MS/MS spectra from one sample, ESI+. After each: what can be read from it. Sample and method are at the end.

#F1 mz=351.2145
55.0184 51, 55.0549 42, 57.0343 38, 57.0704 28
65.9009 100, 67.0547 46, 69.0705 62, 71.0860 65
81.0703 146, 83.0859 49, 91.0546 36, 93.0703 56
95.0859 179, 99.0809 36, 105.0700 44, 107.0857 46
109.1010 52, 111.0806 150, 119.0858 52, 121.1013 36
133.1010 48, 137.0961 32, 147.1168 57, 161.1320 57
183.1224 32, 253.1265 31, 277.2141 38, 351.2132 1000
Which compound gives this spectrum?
Fragments with one fitting formula: 147.1168 C11H15+, 119.0858 C9H11+, 109.1010 C8H13+, 107.0857 C8H11+, 105.0700 C8H9+, 99.0809 C6H11O+, 95.0859 C7H11+, 93.0703 C7H9+, 91.0546 C7H7+, 83.0859 C6H11+, 81.0703 C6H9+, 71.0860 C5H11+, 69.0705 C5H9+, 67.0547 C5H7+, 57.0704 C4H9+, 57.0343 C3H5O+, 55.0549 C4H7+, 55.0184 C3H3O+. Possible markers: 91.0546 (benzyl or tropylium). Observed at 201 s.

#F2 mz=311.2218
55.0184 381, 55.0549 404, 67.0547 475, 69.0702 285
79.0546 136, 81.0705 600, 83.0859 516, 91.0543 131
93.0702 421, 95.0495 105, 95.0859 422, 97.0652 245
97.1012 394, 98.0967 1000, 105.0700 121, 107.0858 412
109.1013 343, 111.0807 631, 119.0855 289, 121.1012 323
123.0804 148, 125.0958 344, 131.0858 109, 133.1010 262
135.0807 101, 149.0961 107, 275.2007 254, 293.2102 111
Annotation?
Fragments with one fitting formula: 135.0807 C9H11O+, 119.0855 C9H11+, 111.0807 C7H11O+, 109.1013 C8H13+, 107.0858 C8H11+, 105.0700 C8H9+, 98.0967 C6H12N+, 97.1012 C7H13+, 97.0652 C6H9O+, 95.0859 C7H11+, 95.0495 C6H7O+, 93.0702 C7H9+, 91.0543 C7H7+, 83.0859 C6H11+, 81.0705 C6H9+, 79.0546 C6H7+, 69.0702 C5H9+, 67.0547 C5H7+, 55.0549 C4H7+, 55.0184 C3H3O+. Observed at 203 s.

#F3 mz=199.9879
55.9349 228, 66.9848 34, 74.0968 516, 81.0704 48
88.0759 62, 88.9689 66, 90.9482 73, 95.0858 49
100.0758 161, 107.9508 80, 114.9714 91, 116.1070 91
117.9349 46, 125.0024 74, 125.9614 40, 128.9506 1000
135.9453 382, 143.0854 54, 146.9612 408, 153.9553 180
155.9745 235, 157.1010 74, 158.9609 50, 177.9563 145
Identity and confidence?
Likely iron adduct ion: FeC5H8N2O3+. Observed at 211 s.

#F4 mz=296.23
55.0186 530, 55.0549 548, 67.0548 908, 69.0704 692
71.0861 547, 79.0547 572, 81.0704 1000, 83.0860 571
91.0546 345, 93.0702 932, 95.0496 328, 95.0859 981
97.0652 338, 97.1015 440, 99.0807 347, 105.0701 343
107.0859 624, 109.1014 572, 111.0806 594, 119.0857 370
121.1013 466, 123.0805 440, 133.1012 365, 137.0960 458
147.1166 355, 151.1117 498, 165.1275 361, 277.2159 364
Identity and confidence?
Tentatively the lipid FA 18:3;O (C18H30O3, [M+H]+). What was isolated is the M+1 isotope of that ion. Observed at 216 s.

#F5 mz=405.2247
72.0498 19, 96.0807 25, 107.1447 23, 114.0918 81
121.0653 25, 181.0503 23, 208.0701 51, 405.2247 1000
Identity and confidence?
Fragments with one fitting formula: 121.0653 C8H9O+, 114.0918 C6H12NO+, 96.0807 C6H10N+. Observed at 205 s.

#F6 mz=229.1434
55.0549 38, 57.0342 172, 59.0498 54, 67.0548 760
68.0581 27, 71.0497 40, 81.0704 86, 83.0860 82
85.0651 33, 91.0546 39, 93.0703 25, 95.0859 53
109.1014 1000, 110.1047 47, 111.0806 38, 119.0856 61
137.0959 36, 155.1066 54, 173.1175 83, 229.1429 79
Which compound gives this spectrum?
Fragments with one fitting formula: 109.1014 C8H13+, 95.0859 C7H11+, 83.0860 C6H11+, 81.0704 C6H9+, 67.0548 C5H7+, 59.0498 C3H7O+, 57.0342 C3H5O+. Observed at 201 s.

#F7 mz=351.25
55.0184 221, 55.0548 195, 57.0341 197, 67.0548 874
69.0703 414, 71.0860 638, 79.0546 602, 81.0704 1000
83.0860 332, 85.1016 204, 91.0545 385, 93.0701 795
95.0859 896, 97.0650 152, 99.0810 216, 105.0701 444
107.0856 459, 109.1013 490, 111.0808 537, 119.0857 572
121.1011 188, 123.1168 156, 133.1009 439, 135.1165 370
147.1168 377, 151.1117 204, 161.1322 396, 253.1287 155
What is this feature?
Fragments with one fitting formula: 147.1168 C11H15+, 123.1168 C9H15+, 119.0857 C9H11+, 111.0808 C7H11O+, 109.1013 C8H13+, 107.0856 C8H11+, 105.0701 C8H9+, 99.0810 C6H11O+, 97.0650 C6H9O+, 95.0859 C7H11+, 93.0701 C7H9+, 91.0545 C7H7+, 85.1016 C6H13+, 83.0860 C6H11+, 81.0704 C6H9+, 79.0546 C6H7+, 71.0860 C5H11+, 69.0703 C5H9+, 67.0548 C5H7+, 57.0341 C3H5O+, 55.0548 C4H7+, 55.0184 C3H3O+. Possible markers: 91.0545 (benzyl or tropylium). Observed at 201 s.

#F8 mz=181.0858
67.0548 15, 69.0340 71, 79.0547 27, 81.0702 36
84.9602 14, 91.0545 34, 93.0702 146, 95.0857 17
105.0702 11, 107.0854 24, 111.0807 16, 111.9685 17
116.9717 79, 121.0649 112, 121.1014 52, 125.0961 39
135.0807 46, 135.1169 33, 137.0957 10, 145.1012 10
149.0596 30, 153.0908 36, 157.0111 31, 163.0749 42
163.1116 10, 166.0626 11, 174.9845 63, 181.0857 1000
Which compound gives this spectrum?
Fragments with one fitting formula: 135.0807 C9H11O+, 111.0807 C7H11O+, 107.0854 C8H11+, 105.0702 C8H9+, 95.0857 C7H11+, 93.0702 C7H9+, 91.0545 C7H7+, 81.0702 C6H9+, 79.0547 C6H7+, 69.0340 C4H5O+, 67.0548 C5H7+. Possible markers: 91.0545 (benzyl or tropylium). Observed at 209 s.

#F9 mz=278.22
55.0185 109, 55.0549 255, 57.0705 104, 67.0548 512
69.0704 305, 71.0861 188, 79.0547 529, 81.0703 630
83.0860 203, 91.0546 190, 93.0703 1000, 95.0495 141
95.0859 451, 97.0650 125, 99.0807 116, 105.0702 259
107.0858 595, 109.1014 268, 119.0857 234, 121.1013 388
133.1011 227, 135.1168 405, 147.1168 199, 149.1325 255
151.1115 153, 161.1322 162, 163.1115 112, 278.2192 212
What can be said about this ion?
Ion formula probably C18H29O2+. What was isolated is the M+1 isotope of that ion. Observed at 218 s.

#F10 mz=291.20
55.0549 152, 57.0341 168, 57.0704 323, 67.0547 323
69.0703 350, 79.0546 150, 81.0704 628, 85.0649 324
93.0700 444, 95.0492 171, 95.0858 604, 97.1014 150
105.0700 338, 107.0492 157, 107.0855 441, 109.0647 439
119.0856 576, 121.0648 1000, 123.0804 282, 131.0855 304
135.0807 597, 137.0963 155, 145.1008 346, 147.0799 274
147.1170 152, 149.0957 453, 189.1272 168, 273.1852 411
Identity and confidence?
Fragments with one fitting formula: 97.1014 C7H13+, 85.0649 C5H9O+, 81.0704 C6H9+, 79.0546 C6H7+, 69.0703 C5H9+, 67.0547 C5H7+, 57.0704 C4H9+, 57.0341 C3H5O+, 55.0549 C4H7+. Observed at 206 s.

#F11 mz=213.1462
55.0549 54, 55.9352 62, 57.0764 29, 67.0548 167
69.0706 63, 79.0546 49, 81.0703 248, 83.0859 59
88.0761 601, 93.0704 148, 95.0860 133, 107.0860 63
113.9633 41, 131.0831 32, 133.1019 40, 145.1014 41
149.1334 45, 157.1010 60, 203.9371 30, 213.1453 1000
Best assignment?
No confident match or formula. Observed at 204 s.

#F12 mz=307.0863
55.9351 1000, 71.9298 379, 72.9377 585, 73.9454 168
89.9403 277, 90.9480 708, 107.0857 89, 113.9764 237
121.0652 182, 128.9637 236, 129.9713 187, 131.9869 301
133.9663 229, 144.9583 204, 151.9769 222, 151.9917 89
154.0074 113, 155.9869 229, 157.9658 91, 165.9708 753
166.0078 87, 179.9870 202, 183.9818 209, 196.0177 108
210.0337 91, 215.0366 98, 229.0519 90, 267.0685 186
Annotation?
Likely iron adduct ion: FeC14H21NO3+. Observed at 217 s.

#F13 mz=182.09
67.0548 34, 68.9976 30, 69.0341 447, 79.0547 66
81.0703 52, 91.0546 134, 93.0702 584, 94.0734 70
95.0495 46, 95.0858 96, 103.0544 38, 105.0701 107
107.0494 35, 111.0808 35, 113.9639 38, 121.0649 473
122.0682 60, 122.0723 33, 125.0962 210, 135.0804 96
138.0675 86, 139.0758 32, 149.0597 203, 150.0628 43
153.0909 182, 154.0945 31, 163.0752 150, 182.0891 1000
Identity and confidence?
Ion formula probably C10H13O3+. What was isolated is the M+1 isotope of that ion. Observed at 203 s.

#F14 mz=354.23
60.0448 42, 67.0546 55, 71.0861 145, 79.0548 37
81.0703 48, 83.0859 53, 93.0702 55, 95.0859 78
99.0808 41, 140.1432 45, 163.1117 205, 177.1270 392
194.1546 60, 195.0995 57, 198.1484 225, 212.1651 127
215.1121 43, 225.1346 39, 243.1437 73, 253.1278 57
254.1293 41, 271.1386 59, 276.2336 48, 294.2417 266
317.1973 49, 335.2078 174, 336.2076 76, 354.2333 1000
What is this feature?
Fragments with one fitting formula: 140.1432 C9H18N+, 99.0808 C6H11O+, 95.0859 C7H11+, 93.0702 C7H9+, 83.0859 C6H11+, 81.0703 C6H9+, 79.0548 C6H7+, 71.0861 C5H11+, 67.0546 C5H7+, 60.0448 C2H6NO+. Observed at 213 s.

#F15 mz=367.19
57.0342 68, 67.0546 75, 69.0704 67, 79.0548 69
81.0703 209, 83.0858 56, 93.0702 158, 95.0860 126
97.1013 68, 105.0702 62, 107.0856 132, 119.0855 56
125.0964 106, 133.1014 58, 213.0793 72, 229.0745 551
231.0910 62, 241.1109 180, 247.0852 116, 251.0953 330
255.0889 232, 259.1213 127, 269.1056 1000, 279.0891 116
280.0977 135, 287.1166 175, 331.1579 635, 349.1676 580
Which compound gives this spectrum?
Fragments with one fitting formula: 125.0964 C8H13O+, 119.0855 C9H11+, 107.0856 C8H11+, 105.0702 C8H9+, 97.1013 C7H13+, 95.0860 C7H11+, 93.0702 C7H9+, 83.0858 C6H11+, 81.0703 C6H9+, 79.0548 C6H7+, 69.0704 C5H9+, 67.0546 C5H7+, 57.0342 C3H5O+. Observed at 201 s.

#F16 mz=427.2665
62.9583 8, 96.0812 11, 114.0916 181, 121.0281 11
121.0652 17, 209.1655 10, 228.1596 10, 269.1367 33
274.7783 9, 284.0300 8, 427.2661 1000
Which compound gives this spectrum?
Fragments with one fitting formula: 121.0652 C8H9O+, 114.0916 C6H12NO+, 96.0812 C6H10N+. Observed at 205 s.

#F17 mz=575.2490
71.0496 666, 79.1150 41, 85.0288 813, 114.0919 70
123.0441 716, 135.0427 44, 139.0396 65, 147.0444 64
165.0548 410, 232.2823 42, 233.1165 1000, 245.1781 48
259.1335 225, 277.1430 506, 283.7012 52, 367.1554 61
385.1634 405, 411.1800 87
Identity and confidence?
Fragments with one fitting formula: 139.0396 C7H7O3+, 114.0919 C6H12NO+, 85.0288 C4H5O2+, 71.0496 C4H7O+. Observed at 211 s.

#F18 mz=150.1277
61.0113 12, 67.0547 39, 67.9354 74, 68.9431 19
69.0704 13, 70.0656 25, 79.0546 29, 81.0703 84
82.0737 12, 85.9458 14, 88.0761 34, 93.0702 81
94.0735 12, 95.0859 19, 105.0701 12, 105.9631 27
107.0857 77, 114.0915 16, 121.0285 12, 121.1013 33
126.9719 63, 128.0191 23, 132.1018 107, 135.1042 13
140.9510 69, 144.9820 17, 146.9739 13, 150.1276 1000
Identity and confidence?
Fragments with one fitting formula: 107.0857 C8H11+, 105.0701 C8H9+, 95.0859 C7H11+, 93.0702 C7H9+, 81.0703 C6H9+, 79.0546 C6H7+, 70.0656 C4H8N+, 69.0704 C5H9+, 67.0547 C5H7+. Possible markers: 70.0656 (proline immonium). Observed at 212 s.

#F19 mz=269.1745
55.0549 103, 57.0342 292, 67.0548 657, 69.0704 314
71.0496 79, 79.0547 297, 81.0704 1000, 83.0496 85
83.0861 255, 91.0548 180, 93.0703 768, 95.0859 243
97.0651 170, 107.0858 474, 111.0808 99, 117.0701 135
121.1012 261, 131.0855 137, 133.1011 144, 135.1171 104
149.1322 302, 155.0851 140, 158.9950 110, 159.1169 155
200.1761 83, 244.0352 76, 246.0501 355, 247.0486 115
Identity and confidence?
Fragments with one fitting formula: 149.1322 C11H17+, 111.0808 C7H11O+, 107.0858 C8H11+, 97.0651 C6H9O+, 95.0859 C7H11+, 93.0703 C7H9+, 91.0548 C7H7+, 83.0861 C6H11+, 83.0496 C5H7O+, 81.0704 C6H9+, 79.0547 C6H7+, 71.0496 C4H7O+, 69.0704 C5H9+, 67.0548 C5H7+, 57.0342 C3H5O+, 55.0549 C4H7+. Possible markers: 91.0548 (benzyl or tropylium). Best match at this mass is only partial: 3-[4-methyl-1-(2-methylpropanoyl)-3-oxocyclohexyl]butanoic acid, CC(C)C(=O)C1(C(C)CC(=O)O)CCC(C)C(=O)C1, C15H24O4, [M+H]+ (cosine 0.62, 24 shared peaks). Observed at 217 s.

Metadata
Sample origin: Euphorbiaceae
MS platform: Q-Exactive Plus
Preparation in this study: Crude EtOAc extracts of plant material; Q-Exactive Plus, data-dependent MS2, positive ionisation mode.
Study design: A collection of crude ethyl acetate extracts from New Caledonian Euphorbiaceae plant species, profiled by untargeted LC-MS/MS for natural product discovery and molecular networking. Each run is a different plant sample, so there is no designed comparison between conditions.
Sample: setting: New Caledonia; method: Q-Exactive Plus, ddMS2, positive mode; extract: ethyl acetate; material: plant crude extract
Data set: New Caledonian Euphorbiaceae part1
Accession: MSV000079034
